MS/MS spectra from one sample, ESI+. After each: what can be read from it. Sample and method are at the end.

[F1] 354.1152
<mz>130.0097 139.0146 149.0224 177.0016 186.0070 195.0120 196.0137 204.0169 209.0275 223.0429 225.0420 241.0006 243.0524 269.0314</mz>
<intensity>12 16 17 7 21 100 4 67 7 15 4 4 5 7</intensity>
Reads as metal adduct ion. Confidence 0.73. Retention time: 311 s.

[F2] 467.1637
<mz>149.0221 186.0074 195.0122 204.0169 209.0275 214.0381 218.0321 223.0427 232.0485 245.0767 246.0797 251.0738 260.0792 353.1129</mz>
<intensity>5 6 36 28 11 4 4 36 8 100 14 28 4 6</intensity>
Reads as metal adduct ion. Confidence 0.59. Retention time: 314 s.

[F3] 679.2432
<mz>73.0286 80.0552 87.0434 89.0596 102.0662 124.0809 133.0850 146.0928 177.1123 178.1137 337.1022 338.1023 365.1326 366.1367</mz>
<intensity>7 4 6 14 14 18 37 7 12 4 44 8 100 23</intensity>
Low-mass fragments fit 89.0596 C4H9O2+, 87.0434 C4H7O2+, 73.0286 C3H5O2+. Retention time: 329 s.

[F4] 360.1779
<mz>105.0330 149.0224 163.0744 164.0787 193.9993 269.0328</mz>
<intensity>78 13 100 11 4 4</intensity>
[M+NH4]+ of C20H22O5; best candidate, uncertain: Di(propylene glycol) dibenzoate, CC(COCC(C)OC(=O)c1ccccc1)OC(=O)c1ccccc1. Confidence 0.62. Retention time: 337 s.
Fragment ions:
- m/z 105.0330 C7H5O+
- m/z 149.0224 C8H5O3+
- m/z 163.0744 C10H11O2+
Candidates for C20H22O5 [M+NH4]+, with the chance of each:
- Di(propylene glycol) dibenzoate, CC(COCC(C)OC(=O)c1ccccc1)OC(=O)c1ccccc1: 0.62
- 2-(2-benzoyloxypropoxy)propyl benzoate, CC(COC(=O)c1ccccc1)OCC(C)OC(=O)c1ccccc1: 0.14
- 2-(1-benzoyloxypropan-2-yloxy)propyl benzoate, CC(COC(=O)c1ccccc1)OC(C)COC(=O)c1ccccc1: 0.06
- 3-(3-benzoyloxypropoxy)propyl benzoate, O=C(OCCCOCCCOC(=O)c1ccccc1)c1ccccc1: 0.04
- not listed: 0.14

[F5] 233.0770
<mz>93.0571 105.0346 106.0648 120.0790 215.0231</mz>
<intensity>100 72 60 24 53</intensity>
Candidate ion formulas, none certain: C8H13N2O6+ (81% of fragment height). Retention time: 358 s.

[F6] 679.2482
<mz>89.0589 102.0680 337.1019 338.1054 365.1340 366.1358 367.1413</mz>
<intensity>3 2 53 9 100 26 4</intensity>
No confident match or formula. Retention time: 360 s.

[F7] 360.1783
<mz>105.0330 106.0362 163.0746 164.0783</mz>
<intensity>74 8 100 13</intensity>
[M+NH4]+ of C20H22O5; best candidate, uncertain: Di(propylene glycol) dibenzoate, CC(COCC(C)OC(=O)c1ccccc1)OC(=O)c1ccccc1. Confidence 0.63. Retention time: 368 s.
Fragment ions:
- m/z 105.0330 C7H5O+
- m/z 163.0746 C10H11O2+
Candidates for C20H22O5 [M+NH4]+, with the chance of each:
- Di(propylene glycol) dibenzoate, CC(COCC(C)OC(=O)c1ccccc1)OC(=O)c1ccccc1: 0.63
- 2-(2-benzoyloxypropoxy)propyl benzoate, CC(COC(=O)c1ccccc1)OCC(C)OC(=O)c1ccccc1: 0.14
- 2-(1-benzoyloxypropan-2-yloxy)propyl benzoate, CC(COC(=O)c1ccccc1)OC(C)COC(=O)c1ccccc1: 0.06
- 3-(3-benzoyloxypropoxy)propyl benzoate, O=C(OCCCOCCCOC(=O)c1ccccc1)c1ccccc1: 0.04
- not listed: 0.13

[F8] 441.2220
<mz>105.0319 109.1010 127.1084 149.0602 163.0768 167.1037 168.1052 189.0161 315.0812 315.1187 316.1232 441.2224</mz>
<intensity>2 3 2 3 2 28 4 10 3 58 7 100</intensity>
C24H34NaO6+; most likely C24H34O6 as [M+Na]+. No structure assigned. Confidence 0.77. Retention time: 387 s.
Fragment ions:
- m/z 109.1010 C8H13+
- m/z 149.0602 C9H9O2+
- m/z 163.0768 C10H11O2+
- m/z 167.1037 C8H16NaO2+
- m/z 189.0161 C8H6NaO4+
- m/z 315.0812 C15H16NaO6+
- m/z 315.1187 C16H20NaO5+
- m/z 441.2224 C24H34NaO6+ (precursor)
Candidates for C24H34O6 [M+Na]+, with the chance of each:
- bis(2-ethyl-5-oxohexyl) benzene-1,2-dicarboxylate, CCC(CCC(C)=O)COC(=O)c1ccccc1C(=O)OCC(CC)CCC(C)=O: 0.46
- dioctanoyl benzene-1,2-dicarboxylate, CCCCCCCC(=O)OC(=O)c1ccccc1C(=O)OC(=O)CCCCCCC: 0.05
- bis(2-ethylhexanoyl) benzene-1,2-dicarboxylate, CCCCC(CC)C(=O)OC(=O)c1ccccc1C(=O)OC(=O)C(CC)CCCC: 0.04
- not listed: 0.45

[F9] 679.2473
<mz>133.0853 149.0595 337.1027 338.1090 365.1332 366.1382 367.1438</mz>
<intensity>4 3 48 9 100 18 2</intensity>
Tentative composition C38H40NaO10+. This ion alone may not settle the call. Confidence 0.56. Retention time: 389 s.

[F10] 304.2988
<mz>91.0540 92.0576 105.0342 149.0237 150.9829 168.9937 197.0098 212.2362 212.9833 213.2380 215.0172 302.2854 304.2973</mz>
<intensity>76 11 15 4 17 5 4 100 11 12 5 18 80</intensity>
Likely Benzododecinium, CCCCCCCCCCCC[N+](C)(C)Cc1ccccc1 or a close isomer (C21H38N, [M]+). This scan alone may not settle the call. Confidence 0.90. Retention time: 396 s.
Fragment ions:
- m/z 91.0540 C7H7+
- m/z 212.2362 C14H30N+
- m/z 304.2973 C21H38N+ (precursor)
Candidates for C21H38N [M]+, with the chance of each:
- Benzododecinium, CCCCCCCCCCCC[N+](C)(C)Cc1ccccc1: 0.90
- not listed: 0.10

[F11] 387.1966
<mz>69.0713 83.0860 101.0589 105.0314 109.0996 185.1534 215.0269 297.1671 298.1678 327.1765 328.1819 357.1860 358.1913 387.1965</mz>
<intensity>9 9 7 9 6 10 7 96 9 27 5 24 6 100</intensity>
Tentative composition C17H32NaO8+. Confidence 0.63. Retention time: 398 s.
Fragment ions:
- m/z 69.0713 C5H9+
- m/z 83.0860 C6H11+
- m/z 101.0589 C5H9O2+
- m/z 105.0314 C5H6NaO+
- m/z 185.1534 C11H21O2+
- m/z 327.1765 C15H28NaO6+
- m/z 357.1860 C16H30NaO7+
- m/z 387.1965 C17H32NaO8+ (precursor)

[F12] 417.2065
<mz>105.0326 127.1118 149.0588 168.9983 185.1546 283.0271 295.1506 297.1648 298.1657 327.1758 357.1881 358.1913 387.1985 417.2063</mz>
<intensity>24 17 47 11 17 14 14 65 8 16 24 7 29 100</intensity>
Mass differences fit CH2O to 387.1985, C2H4O2 to 357.1881. Retention time: 402 s.

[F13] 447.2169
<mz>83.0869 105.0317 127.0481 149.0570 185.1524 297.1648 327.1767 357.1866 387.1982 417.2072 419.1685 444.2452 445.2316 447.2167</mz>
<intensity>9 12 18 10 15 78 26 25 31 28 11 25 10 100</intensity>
Mass differences fit CH2O to 417.2072, C2H4O2 to 387.1982. Low-mass fragments fit 83.0869 C6H11+. Retention time: 403 s.

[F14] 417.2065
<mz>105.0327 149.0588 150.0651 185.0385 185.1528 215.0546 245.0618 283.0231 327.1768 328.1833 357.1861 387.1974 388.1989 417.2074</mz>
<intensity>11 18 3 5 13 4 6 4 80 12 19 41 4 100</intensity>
Candidate ion formulas, none certain: C19H33N2O6S+ (94% of fragment height). Mass differences fit CH2O to 387.1974, C2H4O2 to 357.1861. Retention time: 406 s.

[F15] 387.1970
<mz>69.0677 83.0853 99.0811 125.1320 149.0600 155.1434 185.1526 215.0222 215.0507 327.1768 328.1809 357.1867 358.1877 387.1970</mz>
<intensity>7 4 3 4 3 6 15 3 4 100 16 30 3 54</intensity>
Candidate ion formulas, none certain: C26H27O3+ (74% of fragment height). If C26H27O3+: fragment formulas: 357.1867 C25H25O2+, 327.1768 C24H23O+, 155.1434 C10H19O+, 83.0853 C6H11+. Mass differences fit CH2O to 357.1867, C2H4O2 to 327.1768. Retention time: 406 s.

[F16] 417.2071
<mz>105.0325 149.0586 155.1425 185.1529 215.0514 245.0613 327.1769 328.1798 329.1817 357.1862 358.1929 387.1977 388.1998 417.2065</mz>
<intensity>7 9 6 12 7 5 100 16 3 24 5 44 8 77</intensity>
Candidate ion formulas, none certain: C27H29O4+ (84% of fragment height). If C27H29O4+: peaks explained: 387.1977 C26H27O3+, 357.1862 C25H25O2+, 327.1769 C24H23O+, 245.0613 C17H9O2+, 185.1529 C11H21O2+, 155.1425 C10H19O+, 149.0586 C9H9O2+, 105.0325 C7H5O+. Mass differences fit CH2O to 387.1977, C2H4O2 to 357.1862. Retention time: 407 s.

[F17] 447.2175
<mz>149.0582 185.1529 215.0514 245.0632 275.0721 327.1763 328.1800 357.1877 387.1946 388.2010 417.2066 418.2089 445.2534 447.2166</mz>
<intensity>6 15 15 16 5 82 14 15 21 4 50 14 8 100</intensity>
Mass differences fit CH2O to 417.2066, C2H4O2 to 387.1946. Retention time: 408 s.

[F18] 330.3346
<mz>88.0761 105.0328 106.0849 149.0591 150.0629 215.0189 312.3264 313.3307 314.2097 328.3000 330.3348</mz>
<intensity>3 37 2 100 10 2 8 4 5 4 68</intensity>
The ion is C20H44NO2+. Retention time: 409 s.

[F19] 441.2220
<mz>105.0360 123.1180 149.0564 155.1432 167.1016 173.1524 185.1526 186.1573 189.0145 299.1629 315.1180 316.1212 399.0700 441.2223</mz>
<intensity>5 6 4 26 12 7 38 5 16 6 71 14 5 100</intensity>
Tentative composition C24H34NaO6+. This scan alone may not settle the call. Confidence 0.71. Retention time: 410 s.
Fragment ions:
- m/z 123.1180 C9H15+
- m/z 149.0564 C7H10NaO2+
- m/z 155.1432 C10H19O+
- m/z 173.1524 C10H21O2+
- m/z 185.1526 C11H21O2+
- m/z 189.0145 C8H6NaO4+
- m/z 315.1180 C16H20NaO5+
- m/z 441.2223 C24H34NaO6+ (precursor)
Candidates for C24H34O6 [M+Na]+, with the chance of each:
- bis(2-ethyl-5-oxohexyl) benzene-1,2-dicarboxylate, CCC(CCC(C)=O)COC(=O)c1ccccc1C(=O)OCC(CC)CCC(C)=O: 0.29
- dioctanoyl benzene-1,2-dicarboxylate, CCCCCCCC(=O)OC(=O)c1ccccc1C(=O)OC(=O)CCCCCCC: 0.03
- not listed: 0.68

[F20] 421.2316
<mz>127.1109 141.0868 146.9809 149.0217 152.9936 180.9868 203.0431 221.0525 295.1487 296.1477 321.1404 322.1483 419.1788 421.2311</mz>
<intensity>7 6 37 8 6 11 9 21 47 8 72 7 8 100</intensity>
Likely Tri(butoxyethyl)phosphate, CCCCOCCOP(=O)(OCCOCCCC)OCCOCCCC (C18H39O7P, [M+Na]+). Retention time: 412 s.

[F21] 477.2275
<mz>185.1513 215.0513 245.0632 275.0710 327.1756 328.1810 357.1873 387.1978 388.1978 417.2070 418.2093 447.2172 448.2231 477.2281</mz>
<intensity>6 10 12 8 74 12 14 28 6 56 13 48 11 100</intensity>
Tentative composition C20H38NaO11+. Confidence 0.66. Retention time: 413 s.
Fragment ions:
- m/z 275.0710 C9H16NaO8+
- m/z 327.1756 C15H28NaO6+
- m/z 417.2070 C18H34NaO9+
- m/z 447.2172 C19H36NaO10+
- m/z 477.2281 C20H38NaO11+ (precursor)

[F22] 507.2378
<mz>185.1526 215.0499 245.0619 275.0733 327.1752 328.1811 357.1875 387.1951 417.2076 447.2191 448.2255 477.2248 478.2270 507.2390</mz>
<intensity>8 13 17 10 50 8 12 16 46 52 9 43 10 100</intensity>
Mass differences fit CH2O to 477.2248, C2H4O2 to 447.2191, C6H12O6 to 327.1752. Retention time: 415 s.

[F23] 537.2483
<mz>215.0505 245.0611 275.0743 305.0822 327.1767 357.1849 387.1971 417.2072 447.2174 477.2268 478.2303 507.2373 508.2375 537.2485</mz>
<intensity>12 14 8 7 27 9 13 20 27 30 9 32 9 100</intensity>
Tentative composition C22H42NaO13+. Confidence 0.51. Retention time: 416 s.
Fragment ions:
- m/z 305.0822 C10H18NaO9+
- m/z 327.1767 C15H28NaO6+
- m/z 357.1849 C16H30NaO7+
- m/z 387.1971 C17H32NaO8+
- m/z 417.2072 C18H34NaO9+
- m/z 447.2174 C19H36NaO10+
- m/z 477.2268 C20H38NaO11+
- m/z 507.2373 C21H40NaO12+
- m/z 537.2485 C22H42NaO13+ (precursor)

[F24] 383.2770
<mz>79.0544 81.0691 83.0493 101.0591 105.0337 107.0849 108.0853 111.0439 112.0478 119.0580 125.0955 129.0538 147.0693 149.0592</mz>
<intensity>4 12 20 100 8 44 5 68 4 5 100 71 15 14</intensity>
C22H39O5+; most likely C22H38O5 as [M+H]+. No structure assigned. Confidence 0.87. Retention time: 424 s.
Fragment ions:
- m/z 79.0544 C6H7+
- m/z 81.0691 C6H9+
- m/z 83.0493 C5H7O+
- m/z 101.0591 C5H9O2+
- m/z 105.0337 C7H5O+
- m/z 107.0849 C8H11+
- m/z 111.0439 C6H7O2+
- m/z 125.0955 C8H13O+
- m/z 129.0538 C6H9O3+
- m/z 149.0592 C9H9O2+

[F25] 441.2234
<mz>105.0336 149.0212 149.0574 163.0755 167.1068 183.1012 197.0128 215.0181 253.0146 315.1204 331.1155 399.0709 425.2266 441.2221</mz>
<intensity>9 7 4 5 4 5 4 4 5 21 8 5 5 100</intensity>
Tentative composition C24H34NaO6+. Confidence 0.53. Retention time: 430 s.
Fragment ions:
- m/z 105.0336 C7H5O+
- m/z 149.0212 C6H6NaO3+
- m/z 149.0574 C7H10NaO2+
- m/z 163.0755 C10H11O2+
- m/z 167.1068 C10H15O2+
- m/z 441.2221 C24H34NaO6+ (precursor)
Candidates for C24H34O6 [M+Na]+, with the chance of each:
- O=C(OCC1CCC(CO)CC1)c1ccc(C(=O)OCC2CCC(CO)CC2)cc1: 0.13
- bis[(3-pentyloxiran-2-yl)methyl] benzene-1,4-dicarboxylate, CCCCCC1OC1COC(=O)c1ccc(C(=O)OCC2OC2CCCCC)cc1: 0.04
- not listed: 0.83

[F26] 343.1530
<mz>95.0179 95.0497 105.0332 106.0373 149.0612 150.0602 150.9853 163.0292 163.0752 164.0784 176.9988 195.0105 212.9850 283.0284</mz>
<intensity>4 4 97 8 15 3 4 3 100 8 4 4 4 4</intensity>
[M+H]+ of C20H22O5; best candidate, uncertain: Di(propylene glycol) dibenzoate, CC(COCC(C)OC(=O)c1ccccc1)OC(=O)c1ccccc1. Confidence 0.59. Retention time: 430 s.
Fragment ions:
- m/z 105.0332 C7H5O+
- m/z 149.0612 C9H9O2+
- m/z 163.0752 C10H11O2+
Candidates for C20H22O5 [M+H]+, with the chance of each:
- Di(propylene glycol) dibenzoate, CC(COCC(C)OC(=O)c1ccccc1)OC(=O)c1ccccc1: 0.59
- 2-(2-benzoyloxypropoxy)propyl benzoate, CC(COC(=O)c1ccccc1)OCC(C)OC(=O)c1ccccc1: 0.11
- 3-(3-benzoyloxypropoxy)propyl benzoate, O=C(OCCCOCCCOC(=O)c1ccccc1)c1ccccc1: 0.10
- 2-(1-benzoyloxypropan-2-yloxy)propyl benzoate, CC(COC(=O)c1ccccc1)OC(C)COC(=O)c1ccccc1: 0.09
- not listed: 0.11

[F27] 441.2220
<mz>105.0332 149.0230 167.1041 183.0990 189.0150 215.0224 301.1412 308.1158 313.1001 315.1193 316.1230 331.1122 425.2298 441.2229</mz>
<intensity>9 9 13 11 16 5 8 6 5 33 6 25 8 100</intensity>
Tentative composition C24H34NaO6+. Confidence 0.53. Retention time: 431 s.
Fragment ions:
- m/z 167.1041 C8H16NaO2+
- m/z 183.0990 C8H16NaO3+
- m/z 189.0150 C8H6NaO4+
- m/z 315.1193 C16H20NaO5+
- m/z 331.1122 C16H20NaO6+
- m/z 441.2229 C24H34NaO6+ (precursor)
Candidates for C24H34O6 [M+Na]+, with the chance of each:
- O=C(OCC1CCC(CO)CC1)c1ccc(C(=O)OCC2CCC(CO)CC2)cc1: 0.13
- bis[(3-pentyloxiran-2-yl)methyl] benzene-1,4-dicarboxylate, CCCCCC1OC1COC(=O)c1ccc(C(=O)OCC2OC2CCCCC)cc1: 0.04
- not listed: 0.83

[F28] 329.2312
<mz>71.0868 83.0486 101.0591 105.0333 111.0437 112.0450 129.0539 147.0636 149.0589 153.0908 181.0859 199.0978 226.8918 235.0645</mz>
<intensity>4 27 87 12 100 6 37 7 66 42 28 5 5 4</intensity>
Tentative composition C18H33O5+. Confidence 0.70. Retention time: 433 s.
Fragment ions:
- m/z 71.0868 C5H11+
- m/z 83.0486 C5H7O+
- m/z 101.0591 C5H9O2+
- m/z 105.0333 C7H5O+
- m/z 111.0437 C6H7O2+
- m/z 129.0539 C6H9O3+
- m/z 147.0636 C6H11O4+
- m/z 149.0589 C9H9O2+
- m/z 153.0908 C9H13O2+
- m/z 199.0978 C10H15O4+

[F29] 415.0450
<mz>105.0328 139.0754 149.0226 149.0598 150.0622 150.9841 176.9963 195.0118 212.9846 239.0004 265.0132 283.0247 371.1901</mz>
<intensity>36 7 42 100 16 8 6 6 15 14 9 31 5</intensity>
Candidate ion formulas, none certain: C15H15N2O10S+ (96% of fragment height). Retention time: 440 s.

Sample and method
Acquired on: maXis
Study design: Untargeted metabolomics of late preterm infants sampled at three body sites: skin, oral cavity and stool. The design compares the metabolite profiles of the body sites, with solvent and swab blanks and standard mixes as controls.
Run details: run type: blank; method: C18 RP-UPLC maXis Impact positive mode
